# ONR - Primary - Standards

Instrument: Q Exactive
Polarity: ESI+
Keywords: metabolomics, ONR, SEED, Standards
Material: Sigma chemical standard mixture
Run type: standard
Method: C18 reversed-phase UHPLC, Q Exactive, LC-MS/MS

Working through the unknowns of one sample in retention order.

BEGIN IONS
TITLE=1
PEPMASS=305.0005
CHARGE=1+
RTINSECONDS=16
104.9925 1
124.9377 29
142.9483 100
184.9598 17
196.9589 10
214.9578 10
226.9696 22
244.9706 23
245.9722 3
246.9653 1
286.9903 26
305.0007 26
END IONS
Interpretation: Reads as inorganic or metal-containing ion. (p = 0.80)

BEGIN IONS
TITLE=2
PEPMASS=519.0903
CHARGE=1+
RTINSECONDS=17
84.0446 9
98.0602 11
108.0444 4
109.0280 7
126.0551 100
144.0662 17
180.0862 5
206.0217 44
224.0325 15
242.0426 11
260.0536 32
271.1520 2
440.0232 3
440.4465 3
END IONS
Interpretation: Tentative formulas, best first: C23H23N2O8S2+ 0.08. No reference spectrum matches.

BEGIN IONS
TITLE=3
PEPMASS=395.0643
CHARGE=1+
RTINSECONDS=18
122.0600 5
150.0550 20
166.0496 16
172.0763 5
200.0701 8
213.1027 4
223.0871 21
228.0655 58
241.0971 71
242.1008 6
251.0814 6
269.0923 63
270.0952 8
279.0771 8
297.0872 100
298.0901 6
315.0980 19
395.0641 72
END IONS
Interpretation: Precursor loses HPO3 to 315.0980, H3PO4 to 297.0872. Formula: undetermined. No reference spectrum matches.

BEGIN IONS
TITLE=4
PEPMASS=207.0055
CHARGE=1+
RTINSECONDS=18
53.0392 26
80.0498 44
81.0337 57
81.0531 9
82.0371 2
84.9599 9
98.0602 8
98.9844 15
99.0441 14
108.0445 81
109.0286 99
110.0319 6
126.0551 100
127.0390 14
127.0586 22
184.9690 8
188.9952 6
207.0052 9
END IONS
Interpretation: The ion is C6H8O6P+. This ion alone may not settle the call.

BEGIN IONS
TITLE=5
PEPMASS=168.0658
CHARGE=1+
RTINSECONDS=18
72.9373 2
84.9599 8
94.0653 5 C6H8N+ (C2H2O3 lost)
106.0652 1
113.9636 3
116.9664 3
122.0603 5 C7H8NO+ (CH2O2 lost)
126.9555 3
130.9821 14
144.9662 2
144.9977 25
150.0552 100 C8H8NO2+ (H2O lost)
151.0588 5
168.0658 29 C8H10NO3+ precursor
END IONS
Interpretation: C8H10NO3+; most likely C8H9NO3 as [M+H]+. No structure assigned. (p = 0.87)

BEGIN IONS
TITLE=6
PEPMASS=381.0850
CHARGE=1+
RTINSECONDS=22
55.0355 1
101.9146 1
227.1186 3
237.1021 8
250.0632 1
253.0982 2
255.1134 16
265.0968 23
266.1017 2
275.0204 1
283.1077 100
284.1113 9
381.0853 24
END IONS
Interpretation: Precursor loses H3PO4 to 283.1077. Tentative formulas, best first: C17H18ClN2O6+ 0.09. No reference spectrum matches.

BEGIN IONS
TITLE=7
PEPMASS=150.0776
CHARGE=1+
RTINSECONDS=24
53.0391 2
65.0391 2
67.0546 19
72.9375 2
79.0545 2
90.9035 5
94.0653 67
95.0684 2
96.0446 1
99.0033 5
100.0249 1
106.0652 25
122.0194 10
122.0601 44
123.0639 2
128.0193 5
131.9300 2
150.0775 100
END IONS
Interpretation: C6H8N5+; most likely C6H7N5 as [M+H]+. No structure assigned.

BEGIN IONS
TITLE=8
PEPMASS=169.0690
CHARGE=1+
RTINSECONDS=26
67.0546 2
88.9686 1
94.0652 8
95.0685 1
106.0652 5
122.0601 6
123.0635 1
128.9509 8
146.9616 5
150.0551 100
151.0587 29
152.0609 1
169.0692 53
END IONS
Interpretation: Ion formula probably C8H10NO3+. What was isolated is the M+1 isotope of that ion. (p = 0.70)
